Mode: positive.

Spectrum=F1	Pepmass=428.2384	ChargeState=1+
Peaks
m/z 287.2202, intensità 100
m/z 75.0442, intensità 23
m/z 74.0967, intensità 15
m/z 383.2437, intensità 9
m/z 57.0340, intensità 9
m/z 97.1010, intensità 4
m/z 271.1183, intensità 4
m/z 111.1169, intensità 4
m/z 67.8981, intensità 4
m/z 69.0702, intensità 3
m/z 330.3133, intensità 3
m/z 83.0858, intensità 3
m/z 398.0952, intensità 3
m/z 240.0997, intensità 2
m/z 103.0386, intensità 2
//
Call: Neutral losses: C2H8NO4P to 287.2202. Fragments with one fitting formula: 75.0442 C3H7O2+, 74.0967 C4H12N+, 57.0340 C3H5O+. Formula candidates: C18H39NO8P+ (88% of fragment height). Retention 15.2 min.

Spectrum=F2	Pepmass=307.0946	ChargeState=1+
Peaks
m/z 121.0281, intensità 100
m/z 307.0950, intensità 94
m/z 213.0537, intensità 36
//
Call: C19H15O4+; most likely C19H14O4 as [M+H]+. No structure assigned. Retention 15.6 min.
Candidates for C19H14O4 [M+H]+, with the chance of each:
- O=C(c1ccc(O)cc1)c1ccc(O)cc1-c1ccc(O)cc1 (12%)
- not listed (88%)
Peak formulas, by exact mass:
- m/z 307.0950 precursor
- m/z 213.0537 C13H9O3+
- m/z 121.0281 C7H5O2+

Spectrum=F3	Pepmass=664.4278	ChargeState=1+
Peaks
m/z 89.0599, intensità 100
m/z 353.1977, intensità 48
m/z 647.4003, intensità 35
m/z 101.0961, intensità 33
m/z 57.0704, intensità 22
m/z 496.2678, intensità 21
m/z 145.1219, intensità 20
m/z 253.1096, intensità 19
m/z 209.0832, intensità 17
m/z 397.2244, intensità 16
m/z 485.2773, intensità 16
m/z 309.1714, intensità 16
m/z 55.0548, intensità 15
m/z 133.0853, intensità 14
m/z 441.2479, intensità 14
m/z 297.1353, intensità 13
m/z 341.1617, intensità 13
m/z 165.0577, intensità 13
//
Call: Tentative composition C30H66NO12S+. Retention 15.7 min.
Peak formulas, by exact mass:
- m/z 647.4003 C30H63O12S+
- m/z 353.1977 C16H33O6S+
- m/z 341.1617 C14H29O7S+
- m/z 309.1714 C14H29O5S+
- m/z 297.1353 C12H25O6S+
- m/z 253.1096 C10H21O5S+
- m/z 165.0577 C6H13O3S+
- m/z 145.1219 C8H17O2+
- m/z 133.0853 C6H13O3+
- m/z 101.0961 C6H13O+
- m/z 89.0599 C4H9O2+
- m/z 57.0704 C4H9+
- m/z 55.0548 C4H7+

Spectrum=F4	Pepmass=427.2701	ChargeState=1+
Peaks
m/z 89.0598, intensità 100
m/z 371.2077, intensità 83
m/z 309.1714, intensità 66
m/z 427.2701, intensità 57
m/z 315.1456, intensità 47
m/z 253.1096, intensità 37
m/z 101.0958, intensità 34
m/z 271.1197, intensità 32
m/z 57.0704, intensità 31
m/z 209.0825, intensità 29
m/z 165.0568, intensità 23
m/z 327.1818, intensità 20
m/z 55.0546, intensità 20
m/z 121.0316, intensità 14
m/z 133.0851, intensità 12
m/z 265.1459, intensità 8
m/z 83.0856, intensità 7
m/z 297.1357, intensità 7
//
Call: C20H43O7S+; most likely C20H42O7S as [M+H]+. No structure assigned. Class: Organooxygen compounds. Retention 15.8 min.
Candidates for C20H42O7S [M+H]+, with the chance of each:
- CCCCOCCOCCOCCS(=O)CCOCCOCCOCCCC (in silico) (11%)
- not listed (89%)
Peak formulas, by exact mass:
- m/z 427.2701 precursor
- m/z 371.2077 C16H35O7S+
- m/z 327.1818 C14H31O6S+
- m/z 315.1456 C12H27O7S+
- m/z 309.1714 C14H29O5S+
- m/z 297.1357 C12H25O6S+
- m/z 271.1197 C10H23O6S+
- m/z 265.1459 C12H25O4S+
- m/z 253.1096 C10H21O5S+
- m/z 165.0568 C6H13O3S+
- m/z 133.0851 C6H13O3+
- m/z 121.0316 C4H9O2S+
- m/z 101.0958 C6H13O+
- m/z 89.0598 C4H9O2+
- m/z 83.0856 C6H11+
- m/z 57.0704 C4H9+
- m/z 55.0546 C4H7+

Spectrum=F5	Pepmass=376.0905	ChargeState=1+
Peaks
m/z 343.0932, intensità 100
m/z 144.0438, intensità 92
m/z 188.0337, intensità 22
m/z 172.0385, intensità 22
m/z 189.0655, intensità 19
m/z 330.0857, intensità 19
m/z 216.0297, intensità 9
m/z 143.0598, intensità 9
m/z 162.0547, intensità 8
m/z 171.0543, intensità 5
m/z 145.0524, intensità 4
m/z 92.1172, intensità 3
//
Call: Neutral losses: CH2O2 to 330.0857. Formula candidates: C20H14N3O5+ (96% of fragment height). Top candidate: [M+H]+ of C20H13N3O5. Assuming C20H14N3O5+: fragments: 330.0857 C19H12N3O3+, 216.0297 C11H6NO4+, 189.0655 C10H9N2O2+, 188.0337 C10H6NO3+, 172.0385 C10H6NO2+, 171.0543 C10H7N2O+, 162.0547 C9H8NO2+, 144.0438 C9H6NO+, 143.0598 C9H7N2+. Retention 15.8 min.

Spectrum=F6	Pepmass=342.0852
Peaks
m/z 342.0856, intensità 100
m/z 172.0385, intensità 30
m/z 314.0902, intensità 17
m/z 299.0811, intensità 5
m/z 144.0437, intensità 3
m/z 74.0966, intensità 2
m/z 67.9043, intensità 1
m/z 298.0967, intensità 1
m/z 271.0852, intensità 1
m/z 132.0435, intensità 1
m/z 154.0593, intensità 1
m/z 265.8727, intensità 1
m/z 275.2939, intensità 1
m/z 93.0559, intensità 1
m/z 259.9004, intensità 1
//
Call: Tentative composition C20H12N3O3+. Another ion of the same compound would help confirm this. Retention 15.8 min.
Peak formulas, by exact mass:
- m/z 342.0856 precursor
- m/z 299.0811 C19H11N2O2+
- m/z 172.0385 C10H6NO2+
- m/z 144.0437 C9H6NO+

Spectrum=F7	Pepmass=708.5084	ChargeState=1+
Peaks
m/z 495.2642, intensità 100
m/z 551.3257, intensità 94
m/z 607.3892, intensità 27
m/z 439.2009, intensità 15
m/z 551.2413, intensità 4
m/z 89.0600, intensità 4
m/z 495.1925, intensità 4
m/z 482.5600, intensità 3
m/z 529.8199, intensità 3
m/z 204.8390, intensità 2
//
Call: Formula candidates: C44H71NO4P+ (78% of fragment height). Retention 15.9 min.

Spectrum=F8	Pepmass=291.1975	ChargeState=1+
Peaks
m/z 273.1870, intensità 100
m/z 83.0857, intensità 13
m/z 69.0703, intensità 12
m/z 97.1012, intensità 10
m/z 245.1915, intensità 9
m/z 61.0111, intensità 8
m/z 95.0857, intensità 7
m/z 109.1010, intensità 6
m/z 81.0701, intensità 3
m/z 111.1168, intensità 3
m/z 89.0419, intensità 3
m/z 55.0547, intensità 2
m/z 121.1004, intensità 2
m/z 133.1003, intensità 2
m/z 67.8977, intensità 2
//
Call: Neutral losses: H2O to 273.1870. Formula candidates: C15H31O3S+ (91% of fragment height). Top candidate: [M+H]+ of C15H30O3S. Assuming C15H31O3S+: assigned ions: 273.1870 C15H29O2S+, 109.1010 C8H13+, 97.1012 C7H13+, 95.0857 C7H11+, 83.0857 C6H11+, 69.0703 C5H9+, 61.0111 C2H5S+. Retention 16.2 min.

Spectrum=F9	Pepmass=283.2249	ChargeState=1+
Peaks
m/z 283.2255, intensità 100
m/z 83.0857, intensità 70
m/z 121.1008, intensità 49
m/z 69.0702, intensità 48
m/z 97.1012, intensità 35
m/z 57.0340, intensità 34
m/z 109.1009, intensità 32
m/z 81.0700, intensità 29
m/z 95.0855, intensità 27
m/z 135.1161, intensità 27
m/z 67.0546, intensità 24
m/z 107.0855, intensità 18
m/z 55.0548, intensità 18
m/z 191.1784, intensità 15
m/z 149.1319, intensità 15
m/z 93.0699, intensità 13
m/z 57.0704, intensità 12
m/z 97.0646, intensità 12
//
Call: A weak lead: MG 14:1, C17H32O4, [M+H-H2O]+. Retention 16.2 min.
Peak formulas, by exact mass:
- m/z 283.2255 precursor
- m/z 191.1784 C14H23+
- m/z 149.1319 C11H17+
- m/z 135.1161 C10H15+
- m/z 121.1008 C9H13+
- m/z 109.1009 C8H13+
- m/z 107.0855 C8H11+
- m/z 97.1012 C7H13+
- m/z 97.0646 C6H9O+
- m/z 95.0855 C7H11+
- m/z 93.0699 C7H9+
- m/z 83.0857 C6H11+
- m/z 81.0700 C6H9+
- m/z 69.0702 C5H9+
- m/z 67.0546 C5H7+
- m/z 57.0704 C4H9+
- m/z 57.0340 C3H5O+
- m/z 55.0548 C4H7+

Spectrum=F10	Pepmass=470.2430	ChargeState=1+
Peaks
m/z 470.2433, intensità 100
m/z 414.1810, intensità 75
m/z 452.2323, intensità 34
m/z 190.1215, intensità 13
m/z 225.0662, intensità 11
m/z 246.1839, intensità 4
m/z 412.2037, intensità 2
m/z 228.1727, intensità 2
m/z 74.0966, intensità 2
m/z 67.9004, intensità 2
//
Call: Neutral losses: C4H8 to 414.1810. Formula candidates: C27H37NO4P+ (82% of fragment height); C28H37ClNO3+ (79% of fragment height). Top candidate: [M+H]+ of C27H36NO4P. Assuming C27H37NO4P+: fragments: 452.2323 C27H35NO3P+, 414.1810 C23H29NO4P+, 246.1839 C16H24NO+, 225.0662 C11H14O3P+, 190.1215 C12H16NO+. Retention 16.4 min.

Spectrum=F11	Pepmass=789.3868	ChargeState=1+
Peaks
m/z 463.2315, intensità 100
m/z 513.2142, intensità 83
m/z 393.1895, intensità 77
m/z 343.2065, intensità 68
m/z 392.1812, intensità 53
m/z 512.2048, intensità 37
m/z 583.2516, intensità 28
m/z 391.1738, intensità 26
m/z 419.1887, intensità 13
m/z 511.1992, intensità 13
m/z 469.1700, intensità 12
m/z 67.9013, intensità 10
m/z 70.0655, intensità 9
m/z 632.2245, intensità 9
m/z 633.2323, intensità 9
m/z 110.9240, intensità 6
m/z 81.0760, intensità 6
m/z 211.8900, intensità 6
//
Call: Fragments with one fitting formula: 70.0655 C4H8N+. Retention 16.5 min.

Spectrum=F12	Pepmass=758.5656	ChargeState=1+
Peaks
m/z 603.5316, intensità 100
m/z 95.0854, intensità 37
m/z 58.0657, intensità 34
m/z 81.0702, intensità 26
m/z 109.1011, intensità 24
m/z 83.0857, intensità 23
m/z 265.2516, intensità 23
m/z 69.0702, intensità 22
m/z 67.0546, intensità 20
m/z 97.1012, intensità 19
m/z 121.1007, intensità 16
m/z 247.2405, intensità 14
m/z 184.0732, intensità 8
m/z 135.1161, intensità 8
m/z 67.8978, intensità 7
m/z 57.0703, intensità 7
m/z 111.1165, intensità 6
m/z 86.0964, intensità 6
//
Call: C42H81NO8P+; most likely C42H80NO8P as [M+H]+. No structure assigned. Class: Glycerophospholipids. Retention 16.6 min.
Candidates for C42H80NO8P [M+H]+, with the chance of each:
- CCCCCCCCC=CCCCCCCCC(=O)OCC(COP(=O)(O)OCCNC)OC(=O)CCCCCCCC=CCCCCCCCC (30%)
- CCCCCCCCC=CCCCCCCCC(=O)OCC(COP(=O)(O)OCCCN)OC(=O)CCCCCCCC=CCCCCCCCC (3%)
- not listed (67%)
Peak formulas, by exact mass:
- m/z 603.5316 C39H71O4+
- m/z 265.2516 C18H33O+
- m/z 247.2405 C18H31+
- m/z 184.0732 C5H15NO4P+
- m/z 135.1161 C10H15+
- m/z 121.1007 C9H13+
- m/z 111.1165 C8H15+
- m/z 109.1011 C8H13+
- m/z 97.1012 C7H13+
- m/z 95.0854 C7H11+
- m/z 86.0964 C5H12N+
- m/z 83.0857 C6H11+
- m/z 81.0702 C6H9+
- m/z 69.0702 C5H9+
- m/z 67.0546 C5H7+
- m/z 58.0657 C3H8N+
- m/z 57.0703 C4H9+

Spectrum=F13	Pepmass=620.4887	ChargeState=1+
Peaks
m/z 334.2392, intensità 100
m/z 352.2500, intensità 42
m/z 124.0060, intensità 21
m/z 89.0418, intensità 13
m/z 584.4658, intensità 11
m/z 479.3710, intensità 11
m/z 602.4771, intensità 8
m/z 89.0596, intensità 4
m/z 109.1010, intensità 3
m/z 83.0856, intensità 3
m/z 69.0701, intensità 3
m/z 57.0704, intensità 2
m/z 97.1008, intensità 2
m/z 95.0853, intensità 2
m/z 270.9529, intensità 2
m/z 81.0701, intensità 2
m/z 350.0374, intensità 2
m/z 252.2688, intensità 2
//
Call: Tentatively Sulfobacin A, CC(C)CCCCCCCCCCCC(O)CC(=O)NC(CS(=O)(=O)O)C(O)CCCCCCCCCCCC(C)C or a related isomer (C34H69NO6S, [M+H]+). Retention 16.7 min.
Candidates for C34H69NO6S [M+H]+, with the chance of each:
- Sulfobacin A, CC(C)CCCCCCCCCCCC(O)CC(=O)NC(CS(=O)(=O)O)C(O)CCCCCCCCCCCC(C)C (53%)
- CCCCCCCCCCCCCCCC(O)C(=O)NC(CS(=O)(=O)O)C(O)CCCCCCCCCCCCCC (9%)
- not listed (38%)
Peak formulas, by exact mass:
- m/z 352.2500 C17H38NO4S+
- m/z 334.2392 C17H36NO3S+
- m/z 124.0060 C2H6NO3S+
- m/z 89.0418 C4H9S+

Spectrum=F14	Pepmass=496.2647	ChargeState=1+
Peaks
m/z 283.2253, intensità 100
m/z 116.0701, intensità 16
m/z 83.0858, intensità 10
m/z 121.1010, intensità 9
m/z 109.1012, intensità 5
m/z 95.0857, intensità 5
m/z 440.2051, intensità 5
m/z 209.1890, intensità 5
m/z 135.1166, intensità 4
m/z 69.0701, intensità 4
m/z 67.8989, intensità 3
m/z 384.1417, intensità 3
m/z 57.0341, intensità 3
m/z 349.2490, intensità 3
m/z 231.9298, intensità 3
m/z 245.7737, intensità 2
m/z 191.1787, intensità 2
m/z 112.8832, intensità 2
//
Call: Formula candidates: C22H43NO9P+ (84% of fragment height). Top candidate: [M+H]+ of C22H42NO9P. Assuming C22H43NO9P+: peaks explained: 440.2051 C18H35NO9P+, 283.2253 C17H31O3+, 209.1890 C14H25O+, 135.1166 C10H15+, 121.1010 C9H13+, 116.0701 C5H10NO2+, 109.1012 C8H13+, 95.0857 C7H11+, 83.0858 C6H11+. Retention 16.8 min.

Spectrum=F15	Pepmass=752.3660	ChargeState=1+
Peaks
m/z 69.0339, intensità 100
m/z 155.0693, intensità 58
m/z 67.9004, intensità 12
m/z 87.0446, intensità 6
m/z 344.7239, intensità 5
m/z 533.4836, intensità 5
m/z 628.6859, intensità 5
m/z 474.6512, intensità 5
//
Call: C34H58NO17+; most likely C34H54O17 as [M+NH4]+. No structure assigned. Class: Carboxylic acids and derivatives. Retention 16.9 min.
Candidates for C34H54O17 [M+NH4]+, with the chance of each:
- CCOC(=O)CC(C)OC(=O)CC(C)OC(=O)CC(C)OC(=O)CC(C)OC(=O)CC(C)OC(=O)CC(C)OC(=O)CC(C)OC(=O)CC(C)O (in silico) (21%)
- not listed (79%)
Peak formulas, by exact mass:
- m/z 155.0693 C8H11O3+
- m/z 87.0446 C4H7O2+
- m/z 69.0339 C4H5O+

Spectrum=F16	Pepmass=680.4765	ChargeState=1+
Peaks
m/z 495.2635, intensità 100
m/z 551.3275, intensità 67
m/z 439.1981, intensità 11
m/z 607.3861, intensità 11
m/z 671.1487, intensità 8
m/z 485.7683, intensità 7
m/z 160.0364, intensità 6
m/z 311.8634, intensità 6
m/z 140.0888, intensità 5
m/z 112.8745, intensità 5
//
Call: Tentative composition C42H67NO4P+. Another ion of the same compound would help confirm this. Retention 17.0 min.
Peak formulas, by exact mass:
- m/z 551.3275 C34H48O4P+
- m/z 495.2635 C30H40O4P+

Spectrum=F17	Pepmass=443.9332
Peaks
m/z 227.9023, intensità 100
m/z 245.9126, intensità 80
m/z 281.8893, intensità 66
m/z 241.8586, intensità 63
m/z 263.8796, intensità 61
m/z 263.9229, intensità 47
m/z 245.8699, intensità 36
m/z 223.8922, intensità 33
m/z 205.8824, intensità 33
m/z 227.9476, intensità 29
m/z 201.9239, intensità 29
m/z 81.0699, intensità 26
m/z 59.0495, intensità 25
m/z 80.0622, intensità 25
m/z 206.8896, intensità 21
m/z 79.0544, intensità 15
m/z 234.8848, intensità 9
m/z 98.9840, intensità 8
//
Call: Fragments with one fitting formula: 81.0699 C6H9+, 79.0544 C6H7+, 59.0495 C3H7O+. Retention 17.1 min.

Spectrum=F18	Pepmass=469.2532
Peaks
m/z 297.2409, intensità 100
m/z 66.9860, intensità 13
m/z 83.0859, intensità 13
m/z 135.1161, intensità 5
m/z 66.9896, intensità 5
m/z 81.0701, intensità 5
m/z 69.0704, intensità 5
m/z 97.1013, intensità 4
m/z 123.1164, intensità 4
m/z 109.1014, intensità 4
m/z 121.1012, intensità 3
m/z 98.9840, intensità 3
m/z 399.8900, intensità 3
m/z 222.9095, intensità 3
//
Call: A weak lead: LPG 15:1, C21H41O9P, [M+H]+. Retention 17.1 min.
Peak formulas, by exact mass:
- m/z 297.2409 C18H33O3+
- m/z 135.1161 C10H15+
- m/z 83.0859 C6H11+
- m/z 81.0701 C6H9+
- m/z 69.0704 C5H9+

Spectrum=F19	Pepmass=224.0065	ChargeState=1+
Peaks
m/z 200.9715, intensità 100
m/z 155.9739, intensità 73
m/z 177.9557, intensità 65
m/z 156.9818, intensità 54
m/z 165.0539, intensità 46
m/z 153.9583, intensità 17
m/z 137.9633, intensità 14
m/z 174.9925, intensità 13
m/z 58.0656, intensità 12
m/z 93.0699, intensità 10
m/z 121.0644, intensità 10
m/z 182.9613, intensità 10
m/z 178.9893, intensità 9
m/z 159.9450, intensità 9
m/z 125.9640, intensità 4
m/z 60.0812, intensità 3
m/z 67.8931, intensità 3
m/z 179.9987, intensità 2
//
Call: Likely inorganic or metal-containing ion. Retention 17.1 min.

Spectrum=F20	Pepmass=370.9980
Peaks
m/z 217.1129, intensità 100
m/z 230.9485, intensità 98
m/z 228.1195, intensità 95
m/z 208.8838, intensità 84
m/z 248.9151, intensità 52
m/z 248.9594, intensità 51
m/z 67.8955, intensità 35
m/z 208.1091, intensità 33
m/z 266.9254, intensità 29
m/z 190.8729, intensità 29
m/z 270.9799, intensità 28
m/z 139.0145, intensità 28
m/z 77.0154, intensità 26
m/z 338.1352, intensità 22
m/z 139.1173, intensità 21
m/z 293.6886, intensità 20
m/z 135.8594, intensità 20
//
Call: Likely inorganic or metal-containing ion. Retention 17.1 min.

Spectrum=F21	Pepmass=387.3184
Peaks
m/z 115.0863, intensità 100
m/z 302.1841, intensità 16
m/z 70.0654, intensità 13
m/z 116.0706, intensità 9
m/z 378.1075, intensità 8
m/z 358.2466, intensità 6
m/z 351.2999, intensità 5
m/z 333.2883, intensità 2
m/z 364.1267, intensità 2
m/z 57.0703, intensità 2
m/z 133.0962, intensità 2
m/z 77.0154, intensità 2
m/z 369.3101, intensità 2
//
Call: [M+H]+ of C21H42N2O4; probably 3-hydroxyhexadecanoyl ornithine, CCCCCCCCCCCCCC(O)CC(=O)NC(CCCN)C(=O)O or a near isomer. Class: Carboxylic acids and derivatives. Retention 17.2 min.
Candidates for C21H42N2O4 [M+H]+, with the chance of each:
- 3-hydroxyhexadecanoyl ornithine, CCCCCCCCCCCCCC(O)CC(=O)NC(CCCN)C(=O)O (46%)
- not listed (54%)
Peak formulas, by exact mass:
- m/z 351.2999 C21H39N2O2+
- m/z 116.0706 C5H10NO2+
- m/z 115.0863 C5H11N2O+
- m/z 70.0654 C4H8N+

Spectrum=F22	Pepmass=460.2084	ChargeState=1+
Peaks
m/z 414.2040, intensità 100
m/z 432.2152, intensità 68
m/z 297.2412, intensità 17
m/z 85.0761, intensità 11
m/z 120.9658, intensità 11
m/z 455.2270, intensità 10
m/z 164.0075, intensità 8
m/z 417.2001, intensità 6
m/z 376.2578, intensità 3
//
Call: Neutral losses: CO to 432.2152, CH2O2 to 414.2040. Formula candidates: C20H34N3O7S+ (66% of fragment height). Top candidate: [M+H]+ of C20H33N3O7S. Assuming C20H34N3O7S+: main product ions: 432.2152 C19H34N3O6S+, 414.2040 C19H32N3O5S+, 297.2412 C18H33O3+, 85.0761 C4H9N2+. Retention 17.2 min.

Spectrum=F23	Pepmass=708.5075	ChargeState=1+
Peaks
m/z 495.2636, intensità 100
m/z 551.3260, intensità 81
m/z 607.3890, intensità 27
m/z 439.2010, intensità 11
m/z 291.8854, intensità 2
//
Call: Formula candidates: C44H71NO4P+ (78% of fragment height). Retention 17.2 min.

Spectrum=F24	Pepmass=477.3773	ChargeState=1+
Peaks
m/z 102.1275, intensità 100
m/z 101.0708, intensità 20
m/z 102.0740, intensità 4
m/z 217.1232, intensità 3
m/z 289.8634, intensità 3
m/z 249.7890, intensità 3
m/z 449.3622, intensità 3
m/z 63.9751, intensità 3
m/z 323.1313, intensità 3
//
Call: Fragments with one fitting formula: 102.1275 C6H16N+, 101.0708 C4H9N2O+. Formula candidates: C27H49N4O3+ (60% of fragment height). Retention 17.2 min.

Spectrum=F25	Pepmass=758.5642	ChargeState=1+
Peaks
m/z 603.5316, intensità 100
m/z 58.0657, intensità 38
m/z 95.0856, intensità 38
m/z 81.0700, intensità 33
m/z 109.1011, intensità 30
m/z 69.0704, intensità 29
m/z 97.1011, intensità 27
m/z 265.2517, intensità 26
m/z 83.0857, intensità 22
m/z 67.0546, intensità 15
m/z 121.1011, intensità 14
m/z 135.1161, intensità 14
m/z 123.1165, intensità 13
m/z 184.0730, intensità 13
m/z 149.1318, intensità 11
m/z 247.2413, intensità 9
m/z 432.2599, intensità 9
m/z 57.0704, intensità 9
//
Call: C42H81NO8P+; most likely C42H80NO8P as [M+H]+. No structure assigned. Class: Glycerophospholipids. Retention 17.5 min.
Candidates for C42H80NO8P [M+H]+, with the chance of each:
- CCCCCCCCC=CCCCCCCCC(=O)OCC(COP(=O)(O)OCCNC)OC(=O)CCCCCCCC=CCCCCCCCC (30%)
- CCCCCCCCC=CCCCCCCCC(=O)OCC(COP(=O)(O)OCCCN)OC(=O)CCCCCCCC=CCCCCCCCC (3%)
- not listed (67%)
Peak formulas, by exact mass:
- m/z 603.5316 C39H71O4+
- m/z 265.2517 C18H33O+
- m/z 247.2413 C18H31+
- m/z 184.0730 C5H15NO4P+
- m/z 149.1318 C11H17+
- m/z 135.1161 C10H15+
- m/z 123.1165 C9H15+
- m/z 121.1011 C9H13+
- m/z 109.1011 C8H13+
- m/z 97.1011 C7H13+
- m/z 95.0856 C7H11+
- m/z 83.0857 C6H11+
- m/z 81.0700 C6H9+
- m/z 69.0704 C5H9+
- m/z 67.0546 C5H7+
- m/z 58.0657 C3H8N+
- m/z 57.0704 C4H9+

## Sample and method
Sample origin: Pseudoalteromonas denitrificans
Mass spectrometer: Q Exactive Plus
Preparation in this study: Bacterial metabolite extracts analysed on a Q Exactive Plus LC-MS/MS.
This injection: setting: Wadden Sea isolate; material: bacterial metabolite extract
Project: microbeMASST submission MPI Bremen
